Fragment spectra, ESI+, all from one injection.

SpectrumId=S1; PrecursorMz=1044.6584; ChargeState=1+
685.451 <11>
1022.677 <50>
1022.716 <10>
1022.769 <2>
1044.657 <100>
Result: Best ion formula, uncertain: C52H91N7NaO13+. Another ion of the same compound would help confirm this. tR 962 s.

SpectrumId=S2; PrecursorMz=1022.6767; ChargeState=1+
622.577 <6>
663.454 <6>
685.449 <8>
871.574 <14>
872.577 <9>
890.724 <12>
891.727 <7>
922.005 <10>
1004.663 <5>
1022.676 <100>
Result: [M+H]+ of C52H91N7O13; a weak lead is Surfactin, CCCCCCCCCCCC1CC(=O)NC(CCC(=O)O)C(=O)NC(CC(C)C)C(=O)NC(CC(C)C)C(=O)NC(C(C)C)C(=O)NC(CC(=O)O)C(=O)NC(CC(C)C)C(=O)NC(CC(C)C)C(=O)O1 or something close to it. This scan alone may not settle the call. Estimated probability 0.53. tR 962 s.
Peak assignments: 1022.676 precursor; 1004.663 C52H90N7O12+ loss of H2O; 872.577 C47H78N5O10+
Chance of each structure for C52H91N7O13 [M+H]+: Surfactin B, CC(C)CCCCCCCCC1CC(=O)NC(CCC(=O)O)C(=O)NC(CC(C)C)C(=O)NC(CC(C)C)C(=O)NC(C(C)C)C(=O)NC(CC(=O)O)C(=O)NC(CC(C)C)C(=O)NC(CC(C)C)C(=O)O1 (0.13); Surfactin, CCCCCCCCCCCC1CC(=O)NC(CCC(=O)O)C(=O)NC(CC(C)C)C(=O)NC(CC(C)C)C(=O)NC(C(C)C)C(=O)NC(CC(=O)O)C(=O)NC(CC(C)C)C(=O)NC(CC(C)C)C(=O)O1 (0.08); something else (0.79)

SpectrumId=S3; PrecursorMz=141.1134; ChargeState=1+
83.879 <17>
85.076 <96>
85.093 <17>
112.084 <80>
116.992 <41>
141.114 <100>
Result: [M+H]+ of C6H12N4; a weak lead is Methenamine, C1N2CN3CN1CN(C2)C3 or something close to it. tR 905 s.

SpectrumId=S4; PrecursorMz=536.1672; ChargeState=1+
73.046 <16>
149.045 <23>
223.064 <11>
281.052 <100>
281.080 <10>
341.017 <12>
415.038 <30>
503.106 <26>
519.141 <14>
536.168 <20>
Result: Reads as siloxane background ion. Estimated probability 0.95. tR 1019 s.

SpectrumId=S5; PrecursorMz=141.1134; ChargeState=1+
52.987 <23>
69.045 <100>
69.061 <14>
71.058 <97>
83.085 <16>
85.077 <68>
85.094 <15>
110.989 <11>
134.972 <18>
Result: Ion formula C6H13N4+; adduct and structure open. tR 913 s.

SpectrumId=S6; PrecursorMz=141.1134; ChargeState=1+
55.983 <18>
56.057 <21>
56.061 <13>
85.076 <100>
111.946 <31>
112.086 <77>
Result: Tentatively Methenamine, C1N2CN3CN1CN(C2)C3 (C6H12N4, [M+H]+). tR 919 s.

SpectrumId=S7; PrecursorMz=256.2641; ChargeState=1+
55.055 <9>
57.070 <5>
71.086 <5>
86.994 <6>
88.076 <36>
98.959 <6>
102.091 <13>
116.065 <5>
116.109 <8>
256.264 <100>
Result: [M+H]+ of C16H33NO; a weak lead is Palmitamide, CCCCCCCCCCCCCCCC(N)=O or something close to it. Estimated probability 0.65. tR 900 s.
Peak assignments: 256.264 precursor; 102.091 C5H12NO+; 88.076 C4H10NO+; 71.086 C5H11+; 57.070 C4H9+; 55.055 C4H7+
Chance of each structure for C16H33NO [M+H]+: Palmitamide, CCCCCCCCCCCCCCCC(N)=O (0.47); something else (0.53)

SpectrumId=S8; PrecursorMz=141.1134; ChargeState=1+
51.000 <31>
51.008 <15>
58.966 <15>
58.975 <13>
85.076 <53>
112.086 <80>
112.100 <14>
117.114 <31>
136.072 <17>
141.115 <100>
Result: Tentatively Methenamine, C1N2CN3CN1CN(C2)C3 (C6H12N4, [M+H]+). tR 925 s.

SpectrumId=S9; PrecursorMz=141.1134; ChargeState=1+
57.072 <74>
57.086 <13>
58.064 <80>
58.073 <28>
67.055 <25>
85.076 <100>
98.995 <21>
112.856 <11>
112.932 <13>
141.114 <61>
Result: Tentatively Methenamine, C1N2CN3CN1CN(C2)C3 (C6H12N4, [M+H]+). Estimated probability 0.59. tR 938 s.
Peak assignments: 141.114 precursor; 85.076 C4H9N2+ loss of C2H4N2; 58.064 C3H8N+ loss of C3H5N3
Chance of each structure for C6H12N4 [M+H]+: Methenamine, C1N2CN3CN1CN(C2)C3 (0.59); N=C1C(N)CN2CCCN12 (0.03); CN1C(=N)NC2CNC1C2 (in silico) (0.03); something else (0.35)

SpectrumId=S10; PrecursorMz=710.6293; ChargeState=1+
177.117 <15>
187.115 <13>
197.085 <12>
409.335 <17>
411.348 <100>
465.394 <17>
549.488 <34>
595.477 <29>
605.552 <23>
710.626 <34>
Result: Best ion formula, uncertain: C43H84NO6+. Likely class: Glycerolipids. Estimated probability 0.87. tR 936 s.
Peak assignments: 710.626 precursor; 605.552 C39H73O4+; 549.488 C35H65O4+; 465.394 C29H53O4+; 411.348 C25H47O4+

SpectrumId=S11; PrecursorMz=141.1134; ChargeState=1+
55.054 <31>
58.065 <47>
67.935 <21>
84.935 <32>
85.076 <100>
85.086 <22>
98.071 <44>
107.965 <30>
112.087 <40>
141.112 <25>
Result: [M+H]+ of C6H12N4; a weak lead is Methenamine, C1N2CN3CN1CN(C2)C3 or something close to it. Estimated probability 0.61. tR 908 s.
Peak assignments: 141.112 precursor; 112.087 C5H10N3+ loss of CH3N; 98.071 C4H8N3+ loss of C2H5N; 85.076 C4H9N2+ loss of C2H4N2; 58.065 C3H8N+ loss of C3H5N3; 55.054 C4H7+ loss of C2H6N4
Chance of each structure for C6H12N4 [M+H]+: Methenamine, C1N2CN3CN1CN(C2)C3 (0.44); 1,3,5,7-tetrazatricyclo[5.1.1.13,5]decane, C1N2CN1CN1CN(C1)C2 (0.30); 1,3,6,8-tetrazatricyclo[4.3.1.03,8]decane, C1CN2CN3CN1CN2C3 (0.14); something else (0.12)

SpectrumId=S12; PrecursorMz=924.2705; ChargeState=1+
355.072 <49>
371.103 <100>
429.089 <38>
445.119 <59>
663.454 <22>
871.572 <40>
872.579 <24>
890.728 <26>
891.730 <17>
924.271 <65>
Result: Reads as siloxane background ion. This scan alone may not settle the call. Estimated probability 0.93. tR 1030 s.

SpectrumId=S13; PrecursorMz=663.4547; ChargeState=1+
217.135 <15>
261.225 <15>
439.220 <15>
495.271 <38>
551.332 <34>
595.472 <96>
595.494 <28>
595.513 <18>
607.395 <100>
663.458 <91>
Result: Best ion formula, uncertain: C42H64O4P+. tR 960 s.

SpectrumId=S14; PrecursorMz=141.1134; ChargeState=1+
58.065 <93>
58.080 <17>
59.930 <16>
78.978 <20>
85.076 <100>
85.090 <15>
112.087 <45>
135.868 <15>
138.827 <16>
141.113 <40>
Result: [M+H]+ of C6H12N4; a weak lead is Methenamine, C1N2CN3CN1CN(C2)C3 or something close to it. This scan alone may not settle the call. Estimated probability 0.57. tR 911 s.
Peak assignments: 112.087 C5H10N3+ loss of CH3N; 85.076 C4H9N2+ loss of C2H4N2; 58.065 C3H8N+ loss of C3H5N3
Chance of each structure for C6H12N4 [M+H]+: Methenamine, C1N2CN3CN1CN(C2)C3 (0.39); 1,3,5,7-tetrazatricyclo[5.1.1.13,5]decane, C1N2CN1CN1CN(C1)C2 (0.27); 1,3,6,8-tetrazatricyclo[4.3.1.03,8]decane, C1CN2CN3CN1CN2C3 (0.13); something else (0.21)

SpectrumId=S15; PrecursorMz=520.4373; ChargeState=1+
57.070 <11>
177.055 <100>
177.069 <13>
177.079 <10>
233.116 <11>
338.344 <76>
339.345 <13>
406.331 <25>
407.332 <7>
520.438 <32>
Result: Ion formula C32H58NO4+; adduct and structure open. This scan alone may not settle the call. Estimated probability 0.98. tR 984 s.
Peak assignments: 520.438 precursor; 406.331 C25H44NO3+; 338.344 C22H44NO+; 233.116 C14H17O3+; 177.069 C14H9+; 177.055 C10H9O3+; 57.070 C4H9+

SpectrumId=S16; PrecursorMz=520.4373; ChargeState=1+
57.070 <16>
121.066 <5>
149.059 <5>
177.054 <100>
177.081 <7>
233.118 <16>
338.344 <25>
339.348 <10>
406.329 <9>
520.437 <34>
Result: C32H58NO4+; most likely C32H54O4 as [M+NH4]+. No structure assigned. This scan alone may not settle the call. Estimated probability 0.89. tR 987 s.
Peak assignments: 520.437 precursor; 406.329 C25H44NO3+; 233.118 C14H17O3+; 177.054 C10H9O3+; 149.059 C9H9O2+; 57.070 C4H9+

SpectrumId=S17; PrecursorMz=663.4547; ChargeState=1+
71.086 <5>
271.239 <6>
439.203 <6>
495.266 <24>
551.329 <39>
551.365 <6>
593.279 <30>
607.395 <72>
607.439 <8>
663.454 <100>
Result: C42H64O4P+; most likely C42H63O4P as [M+H]+. No structure assigned. tR 1028 s.

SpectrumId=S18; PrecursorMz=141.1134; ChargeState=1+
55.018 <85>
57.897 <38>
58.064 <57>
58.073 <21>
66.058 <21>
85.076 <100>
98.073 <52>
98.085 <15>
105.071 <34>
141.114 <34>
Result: [M+H]+ of C6H12N4; a weak lead is Methenamine, C1N2CN3CN1CN(C2)C3 or something close to it. tR 941 s.

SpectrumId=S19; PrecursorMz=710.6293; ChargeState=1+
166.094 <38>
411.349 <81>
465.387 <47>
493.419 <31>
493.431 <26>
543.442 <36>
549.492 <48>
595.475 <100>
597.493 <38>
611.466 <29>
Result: Ion formula C43H84NO6+; adduct and structure open. This scan alone may not settle the call. tR 952 s.

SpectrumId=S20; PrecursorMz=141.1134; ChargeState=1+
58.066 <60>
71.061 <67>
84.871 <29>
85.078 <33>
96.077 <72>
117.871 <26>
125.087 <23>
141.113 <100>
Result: Best ion formula, uncertain: C6H13N4+. tR 916 s.

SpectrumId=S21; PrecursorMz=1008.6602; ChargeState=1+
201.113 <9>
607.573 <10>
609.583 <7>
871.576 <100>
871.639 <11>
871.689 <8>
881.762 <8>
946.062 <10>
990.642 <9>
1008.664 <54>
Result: Best ion formula, uncertain: C51H90N7O13+. Likely class: Peptidomimetics. Estimated probability 0.57. tR 930 s.
Peak assignments: 1008.664 precursor; 990.642 C51H88N7O12+ loss of H2O; 871.639 C46H87N4O11+; 607.573 C38H75N2O3+

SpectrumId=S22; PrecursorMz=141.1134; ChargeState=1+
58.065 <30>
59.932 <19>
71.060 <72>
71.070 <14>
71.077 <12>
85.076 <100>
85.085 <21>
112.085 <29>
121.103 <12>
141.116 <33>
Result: Ion formula C6H13N4+; adduct and structure open. This scan alone may not settle the call. Estimated probability 0.98. tR 946 s.
Peak assignments: 85.076 C4H9N2+ loss of C2H4N2; 71.060 C3H7N2+ loss of C3H6N2; 58.065 C3H8N+ loss of C3H5N3

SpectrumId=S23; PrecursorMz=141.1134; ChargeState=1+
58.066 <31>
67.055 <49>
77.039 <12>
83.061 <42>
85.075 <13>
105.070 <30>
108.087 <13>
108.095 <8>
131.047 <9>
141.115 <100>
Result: Formula candidates: C6H13N4+ (score 0.20, explains 48%). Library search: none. tR 944 s.

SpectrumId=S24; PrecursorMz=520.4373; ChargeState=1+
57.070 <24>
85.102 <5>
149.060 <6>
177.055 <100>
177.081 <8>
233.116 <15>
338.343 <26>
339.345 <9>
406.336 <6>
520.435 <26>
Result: Ion formula C32H58NO4+; adduct and structure open. This scan alone may not settle the call. Estimated probability 0.94. tR 989 s.
Peak assignments: 520.435 precursor; 338.343 C22H44NO+; 233.116 C14H17O3+; 177.055 C10H9O3+; 149.060 C9H9O2+; 85.102 C6H13+; 57.070 C4H9+

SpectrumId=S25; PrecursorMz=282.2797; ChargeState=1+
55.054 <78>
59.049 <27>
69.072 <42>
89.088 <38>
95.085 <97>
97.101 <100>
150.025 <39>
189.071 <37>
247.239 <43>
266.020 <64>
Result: Best ion formula, uncertain: C18H36NO+. Some main peaks are unassigned, so the spectrum may be mixed. tR 927 s.

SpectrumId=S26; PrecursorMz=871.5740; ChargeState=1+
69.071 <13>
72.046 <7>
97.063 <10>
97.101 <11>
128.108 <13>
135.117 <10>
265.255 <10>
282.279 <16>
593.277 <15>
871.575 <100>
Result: No confident formula. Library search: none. tR 922 s.

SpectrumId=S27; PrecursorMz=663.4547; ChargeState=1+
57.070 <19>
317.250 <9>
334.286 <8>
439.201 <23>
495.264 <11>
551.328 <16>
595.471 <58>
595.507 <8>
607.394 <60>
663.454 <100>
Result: Best ion formula, uncertain: C42H64O4P+. Estimated probability 0.67. tR 957 s.
Peak assignments: 663.454 precursor; 607.394 C38H56O4P+ loss of C4H8; 551.328 C34H48O4P+; 495.264 C30H40O4P+; 439.201 C26H32O4P+; 57.070 C4H9+
Chance of each structure for C42H63O4P [M+H]+: Tris(2,4-di-tert-butylphenyl)phosphate, CC(C)(C)c1ccc(OP(=O)(Oc2ccc(C(C)(C)C)cc2C(C)(C)C)Oc2ccc(C(C)(C)C)cc2C(C)(C)C)c(C(C)(C)C)c1 (0.24); tris(3,5-ditert-butylphenyl) phosphate, CC(C)(C)c1cc(OP(=O)(Oc2cc(C(C)(C)C)cc(C(C)(C)C)c2)Oc2cc(C(C)(C)C)cc(C(C)(C)C)c2)cc(C(C)(C)C)c1 (0.07); tris(3,4-ditert-butylphenyl) phosphate, CC(C)(C)c1ccc(OP(=O)(Oc2ccc(C(C)(C)C)c(C(C)(C)C)c2)Oc2ccc(C(C)(C)C)c(C(C)(C)C)c2)cc1C(C)(C)C (0.06); tris(2,5-ditert-butylphenyl) phosphate, CC(C)(C)c1ccc(C(C)(C)C)c(OP(=O)(Oc2cc(C(C)(C)C)ccc2C(C)(C)C)Oc2cc(C(C)(C)C)ccc2C(C)(C)C)c1 (0.06); tris(2,3-ditert-butylphenyl) phosphate, CC(C)(C)c1cccc(OP(=O)(Oc2cccc(C(C)(C)C)c2C(C)(C)C)Oc2cccc(C(C)(C)C)c2C(C)(C)C)c1C(C)(C)C (0.04); something else (0.53)

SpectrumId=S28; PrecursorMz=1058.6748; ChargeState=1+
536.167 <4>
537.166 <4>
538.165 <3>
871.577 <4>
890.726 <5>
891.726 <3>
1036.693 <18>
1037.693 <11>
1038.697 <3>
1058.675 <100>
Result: Ion formula C53H93N7NaO13+; adduct and structure open. Another ion of the same compound would help confirm this. tR 995 s.

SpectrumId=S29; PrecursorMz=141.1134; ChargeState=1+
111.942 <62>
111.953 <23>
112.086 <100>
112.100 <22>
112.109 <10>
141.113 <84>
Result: Ion formula C6H13N4+; adduct and structure open. This scan alone may not settle the call. tR 900 s.

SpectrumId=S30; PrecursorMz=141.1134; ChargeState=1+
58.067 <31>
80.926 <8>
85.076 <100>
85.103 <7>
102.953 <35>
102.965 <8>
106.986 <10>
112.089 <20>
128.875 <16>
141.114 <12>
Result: Ion formula C6H13N4+; adduct and structure open. This scan alone may not settle the call. Some main peaks are unassigned, so the spectrum may be mixed. tR 903 s.

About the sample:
Organism: Bacillus subtilis
Acquired on: 6545 Q-TOF LC/MS
Study design: Bacillus subtilis 3610 was grown with or without the tetrazolium salt TTC, which induces antimicrobial activity against Ralstonia solanacearum. Extracts were profiled by LC-MS and molecular networking to find induced metabolites.
Preparation in this study: Culture extracts analysed by LC-MS/MS on an Agilent 6545 Q-TOF.
Strain: NCIB 3610
Project: Bacillus subtilis 3610 TTC induction preliminary results v1
